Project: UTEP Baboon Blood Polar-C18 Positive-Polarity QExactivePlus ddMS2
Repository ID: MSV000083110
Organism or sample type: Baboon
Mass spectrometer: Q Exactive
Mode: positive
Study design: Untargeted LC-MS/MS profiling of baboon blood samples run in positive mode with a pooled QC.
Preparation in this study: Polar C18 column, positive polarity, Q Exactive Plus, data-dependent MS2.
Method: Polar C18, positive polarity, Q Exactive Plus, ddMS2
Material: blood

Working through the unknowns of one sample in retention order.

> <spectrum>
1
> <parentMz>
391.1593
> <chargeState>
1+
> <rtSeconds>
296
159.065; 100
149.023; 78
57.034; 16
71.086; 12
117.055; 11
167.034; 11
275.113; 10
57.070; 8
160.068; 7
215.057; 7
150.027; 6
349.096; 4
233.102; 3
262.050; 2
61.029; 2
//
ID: Small ions: 117.055 C5H9O3+, 71.086 C5H11+, 57.070 C4H9+, 57.034 C3H5O+.

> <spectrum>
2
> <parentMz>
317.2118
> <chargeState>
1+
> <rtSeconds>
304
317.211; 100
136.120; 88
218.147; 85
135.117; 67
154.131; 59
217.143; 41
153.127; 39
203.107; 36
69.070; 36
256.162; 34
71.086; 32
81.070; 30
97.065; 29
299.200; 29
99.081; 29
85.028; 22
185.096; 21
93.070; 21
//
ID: Tentative composition C20H29O3+.
Assigned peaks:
  317.211 = C20H29O3+ (precursor)
  299.200 = C20H27O2+ loss of H2O
  203.107 = C13H15O2+ loss of C7H14O
  185.096 = C13H13O+ loss of C7H16O2
  153.127 = C10H17O+ loss of C10H12O2
  135.117 = C10H15+ loss of C10H14O3
  99.081 = C6H11O+
  97.065 = C6H9O+
  93.070 = C7H9+
  85.028 = C4H5O2+
  81.070 = C6H9+
  71.086 = C5H11+
  69.070 = C5H9+
Candidates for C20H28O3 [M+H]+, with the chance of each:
  hydroxyretinoate, CC(C=CC1=C(C)C(O)CCC1(C)C)=CC=CC(C)=CC(=O)O, p=0.10
  other, p=0.90

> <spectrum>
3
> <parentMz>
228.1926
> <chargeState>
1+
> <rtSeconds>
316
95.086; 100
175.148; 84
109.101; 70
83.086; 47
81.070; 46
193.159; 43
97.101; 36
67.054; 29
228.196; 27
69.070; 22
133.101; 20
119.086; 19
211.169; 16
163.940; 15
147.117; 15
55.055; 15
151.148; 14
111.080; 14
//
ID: Not annotated.
